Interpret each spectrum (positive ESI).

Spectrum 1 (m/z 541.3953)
57.0705 39 C4H9+
59.0472 7
69.0684 8 C5H9+
71.0852 78 C5H11+
73.0647 49 C4H9O+
85.1006 11 C6H13+
87.0473 6
89.0589 100 C4H9O2+
90.0419 3
97.0644 6 C6H9O+
133.0861 4 C6H13O3+
134.1735 3
205.0673 7
283.1810 5
-> Tentatively CCCCCCCCCOCCOCCOCCOCCOCCOCCOCCOCCOCCO or a related isomer (C27H56O10, [M+H]+). Class: Organooxygen compounds. Elutes at 1560 s.
Structure candidates for C27H56O10 [M+H]+, most likely first: CCCCCCCCCOCCOCCOCCOCCOCCOCCOCCOCCOCCO, p=0.41; other, p=0.59

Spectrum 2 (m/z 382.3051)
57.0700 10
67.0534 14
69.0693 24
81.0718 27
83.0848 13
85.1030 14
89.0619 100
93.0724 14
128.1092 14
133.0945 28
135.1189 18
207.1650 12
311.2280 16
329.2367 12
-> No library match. No confident formula. Small ions: 83.0848 C6H11+, 69.0693 C5H9+, 57.0700 C4H9+. Elutes at 1565 s.

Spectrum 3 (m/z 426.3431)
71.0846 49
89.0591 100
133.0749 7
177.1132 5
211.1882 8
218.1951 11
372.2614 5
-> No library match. No confident formula. Small ions: 89.0591 C4H9O2+, 71.0846 C5H11+. Elutes at 1569 s.

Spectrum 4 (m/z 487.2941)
55.0498 8
57.0669 45
59.0506 30
69.0675 21
71.0868 73 C5H11+
73.0662 24
85.1013 35 C6H13+
89.0602 100 C4H9O2+
93.0712 15
97.0989 5
113.0561 10
133.0852 23 C6H13O3+
239.1413 10 C17H19O+
-> Tentative composition C22H47O9S+. This ion alone may not settle the call. Elutes at 1559 s.

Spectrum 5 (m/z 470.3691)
57.0696 21 C4H9+
69.0680 12 C5H9+
71.0855 9 C5H11+
73.0700 4
85.0986 10
89.0589 100 C4H9O2+
91.0720 8
133.0865 13 C6H13O3+
175.1006 4
410.3603 2
-> Tentatively CCCCCCCCCOCCOCCOCCOCCOCCOCCOCCO or a related isomer (C23H48O8, [M+NH4]+). Class: Organooxygen compounds. Elutes at 1566 s.
Structure candidates for C23H48O8 [M+NH4]+, most likely first: CCCCCCCCCOCCOCCOCCOCCOCCOCCOCCO, p=0.41; CCC(C)CCCCCOCCOCCOCCOCCOCCOCCOCCO (in silico), p=0.03; CC(C)CCCCCCOCCOCCOCCOCCOCCOCCOCCO (in silico), p=0.03; other, p=0.53

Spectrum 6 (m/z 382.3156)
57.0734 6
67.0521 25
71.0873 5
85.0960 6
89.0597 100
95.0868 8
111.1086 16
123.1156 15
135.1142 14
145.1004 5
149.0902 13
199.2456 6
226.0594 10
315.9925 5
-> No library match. No confident formula. Small ions: 149.0902 C5H13N2O3+, 89.0597 C4H9O2+. Elutes at 1571 s.

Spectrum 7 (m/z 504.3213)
57.0704 32 C4H9+
71.0861 44 C5H11+
73.0624 8
85.1014 33 C6H13+
89.0589 100 C4H9O2+
90.0655 10
97.0947 5
99.1161 4 C7H15+
113.1296 4
133.0843 23 C6H13O3+
145.0450 6
177.1095 10 C8H17O4+
407.3237 5
-> Tentatively C12-alkyl-5-ethoxy-sulfate, CCCCCCCCCCCCOCCOCCOCCOCCOCCOS(=O)(=O)O or a related isomer (C22H46O9S, [M+NH4]+). Elutes at 1558 s.
Structure candidates for C22H46O9S [M+NH4]+, most likely first: C12-alkyl-5-ethoxy-sulfate, CCCCCCCCCCCCOCCOCCOCCOCCOCCOS(=O)(=O)O, p=0.66; other, p=0.34

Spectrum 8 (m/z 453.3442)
55.0131 6
55.0508 3
57.0698 19 C4H9+
69.0707 14 C5H9+
71.0858 27 C5H11+
73.0630 9 C4H9O+
77.0426 7
83.0855 5 C6H11+
85.1001 18 C6H13+
87.0437 5 C4H7O2+
89.0591 100 C4H9O2+
122.0605 4
133.0841 11 C6H13O3+
210.1796 6
-> [M+H]+ of C23H48O8; best candidate, uncertain: CCCCCCCCCOCCOCCOCCOCCOCCOCCOCCO. Class: Organooxygen compounds. Elutes at 1563 s.
Structure candidates for C23H48O8 [M+H]+, most likely first: CCCCCCCCCOCCOCCOCCOCCOCCOCCOCCO, p=0.52; CC(C)CCCCCCOCCOCCOCCOCCOCCOCCOCCO (in silico), p=0.03; other, p=0.45

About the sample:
Species: Vibrio cholerae
Mass spectrometer: 6530A Q-TOF LC/MS
Study design: Untargeted metabolomics of Vibrio cholerae grown as planktonic cells or biofilm and exposed to a sublethal dose of silver nanoparticles or left unexposed. The design has four groups (growth mode by AgNP exposure) to test whether the metabolic response depends on growth mode.
Preparation in this study: Cells washed with PBS, extracted with methanol:acetonitrile:ethyl acetate (1:1:1) by sonication, resuspended in water:acetonitrile 80:20. Nano-LC C18 with Q-TOF 6530 in positive mode, data-dependent MS2.
Medium: Lysogeny Broth
Strain: O1 El Tor A1552 smooth variant
Title: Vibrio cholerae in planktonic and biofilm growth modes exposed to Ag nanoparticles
